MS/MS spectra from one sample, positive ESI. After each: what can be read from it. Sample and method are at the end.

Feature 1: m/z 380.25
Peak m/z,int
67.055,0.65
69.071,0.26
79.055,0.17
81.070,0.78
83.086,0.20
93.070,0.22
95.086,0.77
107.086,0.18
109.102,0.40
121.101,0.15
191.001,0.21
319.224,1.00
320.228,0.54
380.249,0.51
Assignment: Best ion formula, uncertain: C20H36NaO5+. The selected precursor is its M+1 isotope peak. It comes off at 369 s.

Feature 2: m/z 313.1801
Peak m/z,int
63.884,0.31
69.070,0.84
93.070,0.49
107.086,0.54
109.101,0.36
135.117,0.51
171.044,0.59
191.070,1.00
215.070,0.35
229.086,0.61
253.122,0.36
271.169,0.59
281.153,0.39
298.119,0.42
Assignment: By mass alone: 135.117 C10H15+, 109.101 C8H13+, 107.086 C8H11+, 93.070 C7H9+, 69.070 C5H9+. It comes off at 375 s.

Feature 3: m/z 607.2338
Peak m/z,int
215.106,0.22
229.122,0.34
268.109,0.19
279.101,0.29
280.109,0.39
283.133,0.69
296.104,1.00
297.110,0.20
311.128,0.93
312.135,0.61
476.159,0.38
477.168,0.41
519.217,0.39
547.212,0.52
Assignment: No confident match or formula. It comes off at 369 s.

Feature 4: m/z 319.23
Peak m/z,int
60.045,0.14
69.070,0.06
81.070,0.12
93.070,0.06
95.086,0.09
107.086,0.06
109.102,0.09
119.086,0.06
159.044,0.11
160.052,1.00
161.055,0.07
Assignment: By mass alone: 119.086 C9H11+, 109.102 C8H13+, 107.086 C8H11+, 95.086 C7H11+, 93.070 C7H9+, 81.070 C6H9+, 69.070 C5H9+, 60.045 C2H6NO+. It comes off at 367 s.

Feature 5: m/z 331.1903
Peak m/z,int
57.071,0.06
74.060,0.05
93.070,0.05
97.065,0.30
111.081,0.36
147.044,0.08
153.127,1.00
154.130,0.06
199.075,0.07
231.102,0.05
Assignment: By mass alone: 93.070 C7H9+, 57.071 C4H9+. It comes off at 357 s.

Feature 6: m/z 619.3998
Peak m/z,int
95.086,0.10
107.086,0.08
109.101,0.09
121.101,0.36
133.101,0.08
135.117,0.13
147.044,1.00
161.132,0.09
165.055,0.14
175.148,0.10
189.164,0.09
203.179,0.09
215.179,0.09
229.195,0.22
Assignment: By mass alone: 161.132 C12H17+, 135.117 C10H15+, 133.101 C10H13+, 121.101 C9H13+, 109.101 C8H13+, 107.086 C8H11+, 95.086 C7H11+. It comes off at 357 s.

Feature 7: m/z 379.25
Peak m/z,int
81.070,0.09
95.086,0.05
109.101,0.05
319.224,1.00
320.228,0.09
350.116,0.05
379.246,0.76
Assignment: By mass alone: 109.101 C8H13+, 95.086 C7H11+, 81.070 C6H9+. It comes off at 362 s.

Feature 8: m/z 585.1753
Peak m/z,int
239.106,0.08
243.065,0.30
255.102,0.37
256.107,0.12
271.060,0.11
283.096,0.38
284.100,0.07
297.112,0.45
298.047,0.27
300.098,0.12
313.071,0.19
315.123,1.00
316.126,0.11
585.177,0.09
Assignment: No confident match or formula. It comes off at 376 s.

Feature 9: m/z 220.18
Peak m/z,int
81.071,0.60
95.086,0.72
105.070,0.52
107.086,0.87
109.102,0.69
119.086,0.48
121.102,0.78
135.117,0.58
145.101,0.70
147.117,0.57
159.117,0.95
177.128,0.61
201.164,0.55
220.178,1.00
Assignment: By mass alone: 159.117 C12H15+, 147.117 C11H15+, 145.101 C11H13+, 135.117 C10H15+, 121.102 C9H13+, 119.086 C9H11+, 109.102 C8H13+, 107.086 C8H11+, 105.070 C8H9+, 95.086 C7H11+, 81.071 C6H9+. It comes off at 372 s.

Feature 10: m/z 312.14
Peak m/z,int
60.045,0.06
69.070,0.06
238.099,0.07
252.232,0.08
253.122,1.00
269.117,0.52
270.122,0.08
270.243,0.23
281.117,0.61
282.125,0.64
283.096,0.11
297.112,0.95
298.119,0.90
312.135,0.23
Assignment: Reads as metal adduct ion. It comes off at 357 s.

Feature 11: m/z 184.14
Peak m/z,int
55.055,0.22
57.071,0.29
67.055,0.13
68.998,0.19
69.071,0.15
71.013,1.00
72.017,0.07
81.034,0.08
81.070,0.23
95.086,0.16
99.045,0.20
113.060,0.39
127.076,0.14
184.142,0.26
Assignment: No confident match or formula. It comes off at 378 s.

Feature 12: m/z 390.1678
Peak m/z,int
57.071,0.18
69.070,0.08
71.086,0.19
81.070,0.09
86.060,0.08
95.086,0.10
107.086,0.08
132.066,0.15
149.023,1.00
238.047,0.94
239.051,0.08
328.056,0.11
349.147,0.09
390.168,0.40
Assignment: By mass alone: 132.066 C5H10NO3+, 107.086 C8H11+, 95.086 C7H11+, 86.060 C4H8NO+, 81.070 C6H9+, 71.086 C5H11+, 69.070 C5H9+, 57.071 C4H9+. It comes off at 363 s.

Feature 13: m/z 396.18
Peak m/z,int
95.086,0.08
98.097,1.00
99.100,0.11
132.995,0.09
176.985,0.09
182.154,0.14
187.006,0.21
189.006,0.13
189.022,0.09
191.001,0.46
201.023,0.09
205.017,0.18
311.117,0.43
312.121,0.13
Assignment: By mass alone: 98.097 C6H12N+, 95.086 C7H11+. It comes off at 375 s.

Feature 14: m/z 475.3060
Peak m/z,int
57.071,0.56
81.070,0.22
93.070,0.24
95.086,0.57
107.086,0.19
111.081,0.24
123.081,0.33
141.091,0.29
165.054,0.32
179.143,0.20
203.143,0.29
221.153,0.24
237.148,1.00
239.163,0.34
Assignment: By mass alone: 107.086 C8H11+, 95.086 C7H11+, 93.070 C7H9+, 81.070 C6H9+, 57.071 C4H9+. It comes off at 360 s.

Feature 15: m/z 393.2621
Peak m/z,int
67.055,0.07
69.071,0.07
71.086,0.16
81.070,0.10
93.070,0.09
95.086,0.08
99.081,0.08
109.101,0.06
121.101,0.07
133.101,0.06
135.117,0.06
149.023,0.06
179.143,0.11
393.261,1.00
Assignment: By mass alone: 135.117 C10H15+, 133.101 C10H13+, 121.101 C9H13+, 109.101 C8H13+, 99.081 C6H11O+, 95.086 C7H11+, 93.070 C7H9+, 81.070 C6H9+, 71.086 C5H11+, 69.071 C5H9+, 67.055 C5H7+. It comes off at 366 s.

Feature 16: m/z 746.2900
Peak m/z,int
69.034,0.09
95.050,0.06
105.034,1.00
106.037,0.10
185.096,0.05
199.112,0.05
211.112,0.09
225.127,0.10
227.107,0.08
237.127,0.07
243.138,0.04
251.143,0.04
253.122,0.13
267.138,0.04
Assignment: By mass alone: 95.050 C6H7O+, 69.034 C4H5O+. It comes off at 373 s.

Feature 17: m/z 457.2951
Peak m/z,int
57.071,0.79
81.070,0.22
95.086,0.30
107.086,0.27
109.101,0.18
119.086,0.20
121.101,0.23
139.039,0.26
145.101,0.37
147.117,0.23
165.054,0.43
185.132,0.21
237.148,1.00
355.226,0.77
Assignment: By mass alone: 147.117 C11H15+, 145.101 C11H13+, 121.101 C9H13+, 119.086 C9H11+, 109.101 C8H13+, 107.086 C8H11+, 95.086 C7H11+, 81.070 C6H9+, 57.071 C4H9+. It comes off at 360 s.

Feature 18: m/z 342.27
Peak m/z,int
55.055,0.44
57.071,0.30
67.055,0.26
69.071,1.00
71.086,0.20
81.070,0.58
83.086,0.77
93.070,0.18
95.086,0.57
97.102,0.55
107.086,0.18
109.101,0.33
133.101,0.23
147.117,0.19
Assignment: By mass alone: 133.101 C10H13+, 109.101 C8H13+, 107.086 C8H11+, 97.102 C7H13+, 95.086 C7H11+, 93.070 C7H9+, 83.086 C6H11+, 81.070 C6H9+, 71.086 C5H11+, 69.071 C5H9+, 67.055 C5H7+, 57.071 C4H9+, 55.055 C4H7+. It comes off at 359 s.

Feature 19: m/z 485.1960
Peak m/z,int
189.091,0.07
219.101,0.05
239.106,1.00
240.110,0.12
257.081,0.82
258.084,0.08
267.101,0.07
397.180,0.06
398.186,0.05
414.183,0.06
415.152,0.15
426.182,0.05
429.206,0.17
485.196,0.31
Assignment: No annotation. It comes off at 358 s.

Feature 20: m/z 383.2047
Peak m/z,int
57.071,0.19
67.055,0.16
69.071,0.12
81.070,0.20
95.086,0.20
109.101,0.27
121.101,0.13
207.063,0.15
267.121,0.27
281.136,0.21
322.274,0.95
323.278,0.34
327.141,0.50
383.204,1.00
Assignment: By mass alone: 121.101 C9H13+, 109.101 C8H13+, 95.086 C7H11+, 81.070 C6H9+, 69.071 C5H9+, 67.055 C5H7+, 57.071 C4H9+. It comes off at 366 s.

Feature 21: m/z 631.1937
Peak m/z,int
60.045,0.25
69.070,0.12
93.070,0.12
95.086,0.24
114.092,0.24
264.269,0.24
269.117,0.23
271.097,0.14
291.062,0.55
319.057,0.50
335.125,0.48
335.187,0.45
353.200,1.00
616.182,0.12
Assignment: By mass alone: 95.086 C7H11+, 93.070 C7H9+, 69.070 C5H9+, 60.045 C2H6NO+. It comes off at 376 s.

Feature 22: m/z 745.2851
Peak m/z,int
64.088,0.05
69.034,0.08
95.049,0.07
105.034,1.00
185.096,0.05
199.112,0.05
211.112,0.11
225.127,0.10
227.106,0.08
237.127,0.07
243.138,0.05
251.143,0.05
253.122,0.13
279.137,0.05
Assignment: By mass alone: 95.049 C6H7O+, 69.034 C4H5O+. It comes off at 372 s.

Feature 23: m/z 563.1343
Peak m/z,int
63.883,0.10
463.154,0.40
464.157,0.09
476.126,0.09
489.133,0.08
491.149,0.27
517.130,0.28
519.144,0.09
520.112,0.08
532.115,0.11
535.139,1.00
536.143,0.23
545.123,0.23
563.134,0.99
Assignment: Unassigned. It comes off at 379 s.

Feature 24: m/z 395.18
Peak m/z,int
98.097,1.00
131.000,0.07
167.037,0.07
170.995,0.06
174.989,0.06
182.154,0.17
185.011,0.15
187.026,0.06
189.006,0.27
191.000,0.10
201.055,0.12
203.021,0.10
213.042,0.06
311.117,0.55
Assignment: By mass alone: 98.097 C6H12N+. It comes off at 376 s.

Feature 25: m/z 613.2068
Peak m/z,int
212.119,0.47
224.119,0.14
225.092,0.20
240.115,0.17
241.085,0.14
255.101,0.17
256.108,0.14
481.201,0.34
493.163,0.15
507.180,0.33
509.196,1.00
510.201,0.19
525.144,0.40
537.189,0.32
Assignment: Unknown. It comes off at 363 s.

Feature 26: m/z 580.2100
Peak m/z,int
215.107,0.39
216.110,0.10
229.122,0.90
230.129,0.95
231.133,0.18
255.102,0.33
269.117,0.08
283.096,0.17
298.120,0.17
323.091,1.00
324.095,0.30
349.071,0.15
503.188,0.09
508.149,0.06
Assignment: Unassigned. It comes off at 365 s.

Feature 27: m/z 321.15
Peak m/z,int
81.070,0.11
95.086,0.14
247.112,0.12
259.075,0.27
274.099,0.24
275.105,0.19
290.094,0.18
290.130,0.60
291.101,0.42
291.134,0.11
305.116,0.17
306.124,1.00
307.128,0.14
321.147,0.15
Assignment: By mass alone: 95.086 C7H11+, 81.070 C6H9+. It comes off at 376 s.

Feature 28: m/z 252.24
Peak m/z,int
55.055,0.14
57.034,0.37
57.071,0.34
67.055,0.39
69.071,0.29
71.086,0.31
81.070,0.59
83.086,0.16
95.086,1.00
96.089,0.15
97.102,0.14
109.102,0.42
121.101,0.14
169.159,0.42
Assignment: C17H31O+; most likely C17H30O as [M+H]+. No structure assigned. The selected precursor is its M+1 isotope peak. It comes off at 379 s.

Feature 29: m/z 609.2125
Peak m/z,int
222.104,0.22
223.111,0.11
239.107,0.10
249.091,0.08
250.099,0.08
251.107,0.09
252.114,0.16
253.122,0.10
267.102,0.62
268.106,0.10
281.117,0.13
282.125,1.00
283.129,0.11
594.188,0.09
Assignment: Not annotated. It comes off at 374 s.

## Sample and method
Source: Euphorbiaceae
Acquired on: Q-Exactive Plus
Preparation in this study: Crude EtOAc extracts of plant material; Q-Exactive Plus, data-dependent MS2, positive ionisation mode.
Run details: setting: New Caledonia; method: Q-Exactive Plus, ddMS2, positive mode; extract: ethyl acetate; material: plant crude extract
Study: New Caledonian Euphorbiaceae part1
Repository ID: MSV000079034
